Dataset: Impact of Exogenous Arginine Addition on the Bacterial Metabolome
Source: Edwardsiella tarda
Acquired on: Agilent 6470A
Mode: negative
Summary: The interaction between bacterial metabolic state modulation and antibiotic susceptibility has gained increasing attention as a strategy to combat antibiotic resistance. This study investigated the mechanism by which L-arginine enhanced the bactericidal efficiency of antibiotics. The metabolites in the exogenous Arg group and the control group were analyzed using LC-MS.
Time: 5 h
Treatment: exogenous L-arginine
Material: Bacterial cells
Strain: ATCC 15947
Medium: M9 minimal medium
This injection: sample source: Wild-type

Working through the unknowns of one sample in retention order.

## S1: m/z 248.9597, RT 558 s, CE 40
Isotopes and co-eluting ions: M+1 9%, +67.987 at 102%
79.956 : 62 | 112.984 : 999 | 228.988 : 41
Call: Ion formula C10H2O6P-; adduct and structure open. Possibly formed in the source. Much of the strong signal is not assigned to this ion.

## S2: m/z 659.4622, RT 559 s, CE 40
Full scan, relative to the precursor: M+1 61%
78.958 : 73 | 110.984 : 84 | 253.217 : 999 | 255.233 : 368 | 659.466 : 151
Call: C36H68O8P-; most likely C36H69O8P as [M-H]-. No structure assigned. Likely class: Glycerophospholipids. (p = 0.99).
Ranked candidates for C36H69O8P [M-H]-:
- 0.29 CCCCC=CCCCCCCCCCC(=O)OC(COC(=O)CCCCCCCCCCCCCCC)COP(=O)(O)OC
- 0.71 other
Peak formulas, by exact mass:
- m/z 78.958 O3P-
- m/z 110.984 CH4O4P-
- m/z 253.217 C16H29O2-
- m/z 255.233 C16H31O2-
- m/z 659.466 precursor

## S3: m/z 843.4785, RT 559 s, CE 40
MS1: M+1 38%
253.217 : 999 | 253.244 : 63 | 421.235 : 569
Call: Ion formula probably C40H77O14P2-. This ion alone may not settle the call. (p = 0.60).
Peak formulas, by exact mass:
- m/z 253.217 C16H29O2-

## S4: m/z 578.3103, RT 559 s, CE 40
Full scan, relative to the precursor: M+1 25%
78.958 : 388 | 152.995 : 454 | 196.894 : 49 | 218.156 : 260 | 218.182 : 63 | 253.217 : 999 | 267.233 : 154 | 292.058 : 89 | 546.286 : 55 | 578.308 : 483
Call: C27H49NO10P-; most likely C27H50NO10P as [M-H]-. No structure assigned. Likely class: Glycerophospholipids. (p = 0.93).
Ranked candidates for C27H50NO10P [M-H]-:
- 0.14 CCCCCCC=CCCCCCCCC(=O)OCC(O)COP(=O)(O)OCC(NC(=O)CCCC)C(=O)O
- 0.03 CCCCCCC=CCCCCCCCC(=O)NC(COP(=O)(O)OCC(O)COC(=O)CCCC)C(=O)O
- 0.83 other
Peak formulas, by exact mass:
- m/z 78.958 O3P-
- m/z 152.995 C3H6O5P-
- m/z 253.217 C16H29O2-
- m/z 267.233 C17H31O2-
- m/z 546.286 C26H45NO9P- loss of CH4O
- m/z 578.308 precursor

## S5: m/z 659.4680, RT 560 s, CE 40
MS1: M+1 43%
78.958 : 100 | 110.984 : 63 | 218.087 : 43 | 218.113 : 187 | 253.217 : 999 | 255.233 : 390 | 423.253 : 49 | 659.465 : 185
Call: C36H68O8P-; most likely C36H69O8P as [M-H]-. No structure assigned. Likely class: Glycerophospholipids. (p = 0.99).
Ranked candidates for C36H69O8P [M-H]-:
- 0.29 CCCCC=CCCCCCCCCCC(=O)OC(COC(=O)CCCCCCCCCCCCCCC)COP(=O)(O)OC
- 0.71 other
Peak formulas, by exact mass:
- m/z 78.958 O3P-
- m/z 110.984 CH4O4P-
- m/z 253.217 C16H29O2-
- m/z 255.233 C16H31O2-
- m/z 423.253 C20H40O7P-
- m/z 659.465 precursor

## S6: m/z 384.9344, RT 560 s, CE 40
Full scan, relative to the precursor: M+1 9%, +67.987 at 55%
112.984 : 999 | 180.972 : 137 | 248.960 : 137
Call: Probably not a sample metabolite as such: salt cluster ion, C6O6F9Na2-. (p = 0.96)

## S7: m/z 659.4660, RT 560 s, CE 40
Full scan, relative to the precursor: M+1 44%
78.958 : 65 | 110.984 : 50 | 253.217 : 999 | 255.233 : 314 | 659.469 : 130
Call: C36H68O8P-; most likely C36H69O8P as [M-H]-. No structure assigned. Likely class: Glycerophospholipids. (p = 0.99).
Ranked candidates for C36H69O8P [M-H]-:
- 0.29 CCCCC=CCCCCCCCCCC(=O)OC(COC(=O)CCCCCCCCCCCCCCC)COP(=O)(O)OC
- 0.71 other
Peak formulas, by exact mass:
- m/z 78.958 O3P-
- m/z 110.984 CH4O4P-
- m/z 253.217 C16H29O2-
- m/z 255.233 C16H31O2-
- m/z 659.469 precursor

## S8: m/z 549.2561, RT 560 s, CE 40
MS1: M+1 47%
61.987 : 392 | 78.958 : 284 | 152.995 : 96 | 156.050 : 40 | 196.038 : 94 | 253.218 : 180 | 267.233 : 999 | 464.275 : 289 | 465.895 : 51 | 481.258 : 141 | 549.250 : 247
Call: Formula candidates: C24H42N2O10P- (95% of fragment height).

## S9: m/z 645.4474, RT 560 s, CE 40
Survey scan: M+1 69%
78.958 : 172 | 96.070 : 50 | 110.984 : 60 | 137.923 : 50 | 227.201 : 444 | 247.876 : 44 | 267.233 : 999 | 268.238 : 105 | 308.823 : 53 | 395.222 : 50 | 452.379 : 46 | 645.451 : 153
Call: C35H66O8P-; most likely C35H67O8P as [M-H]-. No structure assigned. Likely class: Glycerophospholipids. (p = 0.95).
Ranked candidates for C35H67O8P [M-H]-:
- 0.26 CCCCCCCC=CCCCCCCCC(=O)OC(COC(=O)CCCCCCCCCCCCC)COP(=O)(O)OC
- 0.74 other
Peak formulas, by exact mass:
- m/z 78.958 O3P-
- m/z 110.984 CH4O4P-
- m/z 227.201 C14H27O2-
- m/z 267.233 C17H31O2-
- m/z 645.451 precursor

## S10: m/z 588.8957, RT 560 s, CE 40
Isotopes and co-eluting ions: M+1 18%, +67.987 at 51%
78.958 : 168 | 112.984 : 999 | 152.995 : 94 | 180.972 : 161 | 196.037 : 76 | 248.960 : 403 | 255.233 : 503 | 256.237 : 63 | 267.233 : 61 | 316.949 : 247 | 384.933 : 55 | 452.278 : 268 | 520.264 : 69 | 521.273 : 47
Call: Probably not a sample metabolite as such: salt cluster ion, C9H5O14F6Na6-. (p = 0.58)

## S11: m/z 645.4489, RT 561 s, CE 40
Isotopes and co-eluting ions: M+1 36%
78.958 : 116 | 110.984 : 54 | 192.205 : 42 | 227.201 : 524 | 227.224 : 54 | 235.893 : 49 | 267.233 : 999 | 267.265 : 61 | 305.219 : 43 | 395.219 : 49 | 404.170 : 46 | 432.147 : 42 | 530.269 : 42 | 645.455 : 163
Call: C35H66O8P-; most likely C35H67O8P as [M-H]-. No structure assigned. Likely class: Glycerophospholipids. (p = 0.95).
Ranked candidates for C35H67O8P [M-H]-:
- 0.26 CCCCCCCC=CCCCCCCCC(=O)OC(COC(=O)CCCCCCCCCCCCC)COP(=O)(O)OC
- 0.74 other
Peak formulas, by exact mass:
- m/z 78.958 O3P-
- m/z 110.984 CH4O4P-
- m/z 227.201 C14H27O2-
- m/z 267.233 C17H31O2-
- m/z 395.219 C18H36O7P-

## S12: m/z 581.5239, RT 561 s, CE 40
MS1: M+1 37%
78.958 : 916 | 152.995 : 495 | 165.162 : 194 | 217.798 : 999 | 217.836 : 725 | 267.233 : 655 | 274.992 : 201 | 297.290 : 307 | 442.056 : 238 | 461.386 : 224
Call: Ion formula probably C35H69N2O4-. A better scan would help confirm this. Much of the strong signal is not assigned to this ion.

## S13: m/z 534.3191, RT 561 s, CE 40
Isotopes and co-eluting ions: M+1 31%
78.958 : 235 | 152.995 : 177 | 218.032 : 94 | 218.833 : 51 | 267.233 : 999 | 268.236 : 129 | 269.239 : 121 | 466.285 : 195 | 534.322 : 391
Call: C26H49NO8P-; most likely C26H50NO8P as [M-H]-. No structure assigned. Likely class: Glycerophospholipids. (p = 0.96).
Ranked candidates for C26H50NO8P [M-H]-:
- 0.21 CCCCCCCC=CCCCCCCCC(=O)OCC(O)COP(=O)(O)OCCNC(=O)CCC
- 0.79 other
Peak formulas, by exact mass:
- m/z 78.958 O3P-
- m/z 152.995 C3H6O5P-
- m/z 267.233 C17H31O2-
- m/z 534.322 precursor

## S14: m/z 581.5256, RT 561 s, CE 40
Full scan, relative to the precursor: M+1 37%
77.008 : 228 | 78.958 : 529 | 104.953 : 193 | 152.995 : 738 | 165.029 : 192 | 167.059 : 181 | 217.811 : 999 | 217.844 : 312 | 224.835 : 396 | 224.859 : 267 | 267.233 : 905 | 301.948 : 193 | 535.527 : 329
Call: Ion formula probably C35H69N2O4-. A better scan would help confirm this. Much of the strong signal is not assigned to this ion.

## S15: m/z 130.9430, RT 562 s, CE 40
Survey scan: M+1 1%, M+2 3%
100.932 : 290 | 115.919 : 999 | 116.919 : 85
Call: Reads as inorganic or metal-containing ion. (p = 0.80)

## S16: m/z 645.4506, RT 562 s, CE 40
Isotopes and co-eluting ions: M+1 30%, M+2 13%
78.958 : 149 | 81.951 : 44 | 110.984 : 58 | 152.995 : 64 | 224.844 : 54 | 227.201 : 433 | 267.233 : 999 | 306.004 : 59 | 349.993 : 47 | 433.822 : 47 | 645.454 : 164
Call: C35H66O8P-; most likely C35H67O8P as [M-H]-. No structure assigned. Likely class: Glycerophospholipids. (p = 0.95).
Ranked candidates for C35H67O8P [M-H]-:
- 0.26 CCCCCCCC=CCCCCCCCC(=O)OC(COC(=O)CCCCCCCCCCCCC)COP(=O)(O)OC
- 0.74 other
Peak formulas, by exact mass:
- m/z 78.958 O3P-
- m/z 110.984 CH4O4P-
- m/z 152.995 C3H6O5P-
- m/z 227.201 C14H27O2-
- m/z 267.233 C17H31O2-
- m/z 645.454 precursor
